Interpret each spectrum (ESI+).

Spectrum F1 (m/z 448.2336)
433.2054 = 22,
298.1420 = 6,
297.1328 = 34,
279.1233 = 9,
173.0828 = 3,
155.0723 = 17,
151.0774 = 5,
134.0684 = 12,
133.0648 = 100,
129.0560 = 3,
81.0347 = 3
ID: Likely formula C24H30O7 ([M+NH4]+, ion C24H34NO7+). A better scan would help confirm this. Estimated probability 0.81. RT 5.0 min.
Fragment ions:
  133.0648 C9H9O+
  279.1233 C15H19O5+
  297.1328 C15H21O6+

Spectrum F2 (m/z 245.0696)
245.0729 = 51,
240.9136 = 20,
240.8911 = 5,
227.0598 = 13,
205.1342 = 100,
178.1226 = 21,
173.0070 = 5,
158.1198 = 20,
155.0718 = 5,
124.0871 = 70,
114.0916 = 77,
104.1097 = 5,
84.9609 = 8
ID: Neutral losses: H2O to 227.0598. Low-mass fragments fit 124.0871 C6H10N3+. No confident formula. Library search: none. RT 3.0 min.

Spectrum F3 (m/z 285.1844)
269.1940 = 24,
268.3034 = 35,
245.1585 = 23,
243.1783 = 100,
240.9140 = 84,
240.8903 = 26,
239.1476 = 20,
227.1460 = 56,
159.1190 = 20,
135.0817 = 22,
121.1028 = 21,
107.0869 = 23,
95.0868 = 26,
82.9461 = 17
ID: Low-mass fragments fit 135.0817 C9H11O+. No confident formula. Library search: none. RT 5.5 min.

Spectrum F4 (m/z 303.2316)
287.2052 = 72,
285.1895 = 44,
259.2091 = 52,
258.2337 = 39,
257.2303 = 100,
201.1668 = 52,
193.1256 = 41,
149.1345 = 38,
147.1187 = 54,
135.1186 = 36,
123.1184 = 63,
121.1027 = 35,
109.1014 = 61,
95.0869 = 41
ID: Ion formula C20H31O2+; adduct and structure open. RT 5.6 min.

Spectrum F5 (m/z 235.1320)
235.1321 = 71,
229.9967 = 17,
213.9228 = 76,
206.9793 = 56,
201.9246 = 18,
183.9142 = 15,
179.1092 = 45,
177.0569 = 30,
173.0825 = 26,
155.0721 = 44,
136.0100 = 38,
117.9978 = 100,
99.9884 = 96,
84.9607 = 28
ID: No confident formula. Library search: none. RT 4.5 min.

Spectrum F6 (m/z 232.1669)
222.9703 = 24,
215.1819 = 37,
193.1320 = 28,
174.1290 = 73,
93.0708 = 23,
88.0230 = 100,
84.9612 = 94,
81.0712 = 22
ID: Low-mass fragments fit 93.0708 C7H9+. No confident formula. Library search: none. RT 5.9 min.

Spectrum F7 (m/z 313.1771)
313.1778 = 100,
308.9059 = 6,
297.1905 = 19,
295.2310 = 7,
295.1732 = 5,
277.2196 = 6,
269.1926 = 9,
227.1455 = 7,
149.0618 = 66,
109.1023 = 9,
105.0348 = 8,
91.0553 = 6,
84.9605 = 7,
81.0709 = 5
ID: Low-mass fragments fit 109.1023 C8H13+, 91.0553 C7H7+, 81.0709 C6H9+. No confident formula. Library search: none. RT 5.6 min.

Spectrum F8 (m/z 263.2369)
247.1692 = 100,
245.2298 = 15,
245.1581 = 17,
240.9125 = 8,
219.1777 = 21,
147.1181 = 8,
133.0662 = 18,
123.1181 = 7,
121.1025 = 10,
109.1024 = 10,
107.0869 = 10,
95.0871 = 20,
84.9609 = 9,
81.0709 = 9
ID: Ion formula C18H31O+; adduct and structure open. Some main peaks are unassigned, so the spectrum may be mixed. RT 5.1 min.

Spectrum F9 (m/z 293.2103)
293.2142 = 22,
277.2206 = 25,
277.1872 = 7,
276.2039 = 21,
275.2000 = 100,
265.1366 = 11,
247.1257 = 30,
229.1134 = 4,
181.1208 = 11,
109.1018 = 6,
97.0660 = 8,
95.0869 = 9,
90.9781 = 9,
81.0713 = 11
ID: Best ion formula, uncertain: C18H29O3+. RT 5.8 min.

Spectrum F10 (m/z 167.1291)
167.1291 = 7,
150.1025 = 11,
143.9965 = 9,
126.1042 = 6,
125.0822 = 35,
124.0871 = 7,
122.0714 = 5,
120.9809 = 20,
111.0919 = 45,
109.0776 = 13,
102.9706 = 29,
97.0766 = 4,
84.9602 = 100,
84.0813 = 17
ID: Best ion formula, uncertain: C8H15N4+. Some main peaks are unassigned, so the spectrum may be mixed. RT 3.8 min.

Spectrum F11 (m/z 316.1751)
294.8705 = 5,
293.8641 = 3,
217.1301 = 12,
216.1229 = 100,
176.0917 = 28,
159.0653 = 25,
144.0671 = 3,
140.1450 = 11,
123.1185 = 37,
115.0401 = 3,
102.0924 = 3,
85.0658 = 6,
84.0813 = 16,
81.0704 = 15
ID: Low-mass fragments fit 85.0658 C5H9O+, 84.0813 C5H10N+, 81.0704 C6H9+. Commonly read as 84.0813 (lysine or pipecolate immonium), though other structures fit. No confident formula. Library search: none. RT 1.6 min.

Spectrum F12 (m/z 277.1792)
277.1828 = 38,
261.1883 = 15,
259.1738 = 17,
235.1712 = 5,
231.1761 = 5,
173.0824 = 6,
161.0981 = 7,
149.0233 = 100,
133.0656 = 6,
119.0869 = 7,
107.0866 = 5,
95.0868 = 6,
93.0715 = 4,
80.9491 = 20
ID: Best ion formula, uncertain: C17H25O3+. A better scan would help confirm this. Estimated probability 0.71. RT 5.3 min.
Fragment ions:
  95.0868 C7H11+
  107.0866 C8H11+
  119.0869 C9H11+
  133.0656 C9H9O+
  149.0233 C8H5O3+
  231.1761 C16H23O+ (CH2O2 lost)
  235.1712 C15H23O2+ (C2H2O lost)
  277.1828 C17H25O3+ (precursor)

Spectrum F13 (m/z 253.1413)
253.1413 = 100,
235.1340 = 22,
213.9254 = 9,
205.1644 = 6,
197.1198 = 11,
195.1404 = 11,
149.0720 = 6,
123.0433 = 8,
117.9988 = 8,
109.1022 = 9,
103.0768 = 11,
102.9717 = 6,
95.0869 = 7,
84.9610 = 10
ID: Low-mass fragments fit 109.1022 C8H13+. No confident formula. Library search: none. RT 3.5 min.

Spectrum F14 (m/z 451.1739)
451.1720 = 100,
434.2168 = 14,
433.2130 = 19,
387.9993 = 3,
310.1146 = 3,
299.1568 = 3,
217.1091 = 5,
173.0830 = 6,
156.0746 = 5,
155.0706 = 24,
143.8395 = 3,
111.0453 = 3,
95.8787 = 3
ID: Best ion formula, uncertain: C24H28NaO7+. Another ion of the same compound would help confirm this. RT 4.8 min.

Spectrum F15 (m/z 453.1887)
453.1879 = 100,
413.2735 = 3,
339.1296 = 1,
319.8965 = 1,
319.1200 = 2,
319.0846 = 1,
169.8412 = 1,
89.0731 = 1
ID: Ion formula C24H30NaO7+; adduct and structure open. Another ion of the same compound would help confirm this. RT 5.0 min.

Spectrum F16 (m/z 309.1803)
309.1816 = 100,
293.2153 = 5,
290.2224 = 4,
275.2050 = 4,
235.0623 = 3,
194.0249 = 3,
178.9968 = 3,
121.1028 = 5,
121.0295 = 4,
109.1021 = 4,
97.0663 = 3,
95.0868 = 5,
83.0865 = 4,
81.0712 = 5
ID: Best ion formula, uncertain: C16H25N2O4+. A better scan would help confirm this. RT 5.9 min.

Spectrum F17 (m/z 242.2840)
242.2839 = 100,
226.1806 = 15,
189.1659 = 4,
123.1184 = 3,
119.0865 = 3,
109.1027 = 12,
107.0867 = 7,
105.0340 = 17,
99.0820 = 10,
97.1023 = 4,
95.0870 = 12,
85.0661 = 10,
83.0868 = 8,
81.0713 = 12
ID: Best ion formula, uncertain: C16H36N+. RT 5.5 min.

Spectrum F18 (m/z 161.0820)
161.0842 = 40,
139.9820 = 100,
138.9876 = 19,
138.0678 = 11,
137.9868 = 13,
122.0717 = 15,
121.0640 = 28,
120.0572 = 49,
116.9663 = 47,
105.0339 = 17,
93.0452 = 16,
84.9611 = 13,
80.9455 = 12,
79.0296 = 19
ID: Ion formula C8H9N4+; adduct and structure open. Some main peaks are unassigned, so the spectrum may be mixed. RT 4.0 min.

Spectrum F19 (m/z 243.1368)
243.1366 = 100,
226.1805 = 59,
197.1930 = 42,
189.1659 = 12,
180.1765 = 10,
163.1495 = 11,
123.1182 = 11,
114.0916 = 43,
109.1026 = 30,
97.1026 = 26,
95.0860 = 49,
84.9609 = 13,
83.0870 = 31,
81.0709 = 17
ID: Low-mass fragments fit 163.1495 C12H19+, 95.0860 C7H11+, 81.0709 C6H9+. No confident formula. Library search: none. RT 6.0 min.

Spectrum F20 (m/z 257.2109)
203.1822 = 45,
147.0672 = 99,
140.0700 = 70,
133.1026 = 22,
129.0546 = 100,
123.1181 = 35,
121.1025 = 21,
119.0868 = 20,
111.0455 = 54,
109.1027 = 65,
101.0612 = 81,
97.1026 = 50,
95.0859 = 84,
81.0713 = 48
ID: Low-mass fragments fit 123.1181 C9H15+, 95.0859 C7H11+. No confident formula. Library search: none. RT 5.8 min.

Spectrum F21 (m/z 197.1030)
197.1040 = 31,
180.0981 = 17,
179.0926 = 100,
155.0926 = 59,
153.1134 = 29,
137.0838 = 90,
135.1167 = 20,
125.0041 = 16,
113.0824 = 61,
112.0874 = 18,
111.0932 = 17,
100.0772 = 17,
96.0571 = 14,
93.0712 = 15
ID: Likely formula C8H12N4O2 ([M+H]+, ion C8H13N4O2+). A better scan would help confirm this. Estimated probability 0.78. RT 3.9 min.
Fragment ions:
  112.0874 C5H10N3+ (C3H3NO2 lost)
  113.0824 C4H9N4+ (C4H4O2 lost)
  153.1134 C7H13N4+ (CO2 lost)
  155.0926 C6H11N4O+ (C2H2O lost)
  179.0926 C8H11N4O+ (H2O lost)
  197.1040 C8H13N4O2+ (precursor)

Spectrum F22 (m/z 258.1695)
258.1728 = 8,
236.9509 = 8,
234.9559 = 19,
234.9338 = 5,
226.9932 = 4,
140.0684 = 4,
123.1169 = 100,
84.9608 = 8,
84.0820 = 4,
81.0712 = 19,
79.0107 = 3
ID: Likely formula C13H20O4 ([M+NH4]+, ion C13H24NO4+). A better scan would help confirm this. Estimated probability 0.75. RT 2.4 min.
Fragment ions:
  123.1169 C9H15+
  258.1728 C13H24NO4+ (precursor)

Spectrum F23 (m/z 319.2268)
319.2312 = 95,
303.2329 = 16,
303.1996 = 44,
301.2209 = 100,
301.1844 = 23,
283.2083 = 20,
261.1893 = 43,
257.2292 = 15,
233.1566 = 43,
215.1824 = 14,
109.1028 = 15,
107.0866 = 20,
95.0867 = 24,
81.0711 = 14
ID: Low-mass fragments fit 107.0866 C8H11+, 95.0867 C7H11+. No confident formula. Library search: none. RT 5.6 min.

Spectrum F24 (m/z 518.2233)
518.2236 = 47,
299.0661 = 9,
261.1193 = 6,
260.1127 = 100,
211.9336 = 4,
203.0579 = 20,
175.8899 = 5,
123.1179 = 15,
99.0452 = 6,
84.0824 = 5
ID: Low-mass fragments fit 123.1179 C9H15+, 99.0452 C5H7O2+. Tentative formulas, best first: C24H40NO7S2+ (score 0.46, explains 86%). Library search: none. RT 2.3 min.

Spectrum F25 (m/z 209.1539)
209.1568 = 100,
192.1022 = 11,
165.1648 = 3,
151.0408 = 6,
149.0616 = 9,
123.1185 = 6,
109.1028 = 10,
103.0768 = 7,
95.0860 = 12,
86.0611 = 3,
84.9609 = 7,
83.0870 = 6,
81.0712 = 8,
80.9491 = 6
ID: Neutral losses: CO2 to 165.1648. Low-mass fragments fit 165.1648 C12H21+, 95.0860 C7H11+. No confident formula. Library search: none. RT 5.5 min.

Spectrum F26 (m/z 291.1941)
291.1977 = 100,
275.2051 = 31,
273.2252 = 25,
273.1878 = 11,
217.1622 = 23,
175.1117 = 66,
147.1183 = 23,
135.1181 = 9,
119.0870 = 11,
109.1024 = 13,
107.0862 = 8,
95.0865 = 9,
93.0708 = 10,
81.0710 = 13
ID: Ion formula C18H27O3+; adduct and structure open. A better scan would help confirm this. Estimated probability 0.96. RT 5.9 min.
Fragment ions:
  81.0710 C6H9+
  93.0708 C7H9+
  95.0865 C7H11+
  107.0862 C8H11+
  109.1024 C8H13+
  135.1181 C10H15+
  147.1183 C11H15+
  175.1117 C12H15O+
  291.1977 C18H27O3+ (precursor)

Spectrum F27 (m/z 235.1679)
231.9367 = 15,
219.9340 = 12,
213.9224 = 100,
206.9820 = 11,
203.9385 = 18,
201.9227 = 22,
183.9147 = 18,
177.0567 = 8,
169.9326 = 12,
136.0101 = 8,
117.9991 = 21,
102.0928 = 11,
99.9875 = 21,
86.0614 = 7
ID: Best ion formula, uncertain: C15H23O2+. This spectrum alone may not be enough to confirm it. Some main peaks are unassigned, so the spectrum may be mixed. RT 2.1 min.

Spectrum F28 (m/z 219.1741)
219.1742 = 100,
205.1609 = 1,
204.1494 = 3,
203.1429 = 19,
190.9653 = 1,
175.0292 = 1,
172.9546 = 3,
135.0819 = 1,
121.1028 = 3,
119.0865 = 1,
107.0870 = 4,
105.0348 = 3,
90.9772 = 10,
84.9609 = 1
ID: Best ion formula, uncertain: C15H23O+. RT 5.4 min.

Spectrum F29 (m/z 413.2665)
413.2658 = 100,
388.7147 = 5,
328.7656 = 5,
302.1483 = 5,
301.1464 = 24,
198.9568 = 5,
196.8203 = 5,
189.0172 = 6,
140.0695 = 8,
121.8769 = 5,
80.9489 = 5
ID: Ion formula C24H38NaO4+; adduct and structure open. RT 4.7 min.

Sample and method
Sample origin: Homo sapiens
Instrument: Q Exactive
Study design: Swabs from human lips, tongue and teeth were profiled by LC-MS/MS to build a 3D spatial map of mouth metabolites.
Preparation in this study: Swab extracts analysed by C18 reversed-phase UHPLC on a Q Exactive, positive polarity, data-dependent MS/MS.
Method: C18 RP-UHPLC, Q Exactive, positive mode
Material: mouth swab
Study: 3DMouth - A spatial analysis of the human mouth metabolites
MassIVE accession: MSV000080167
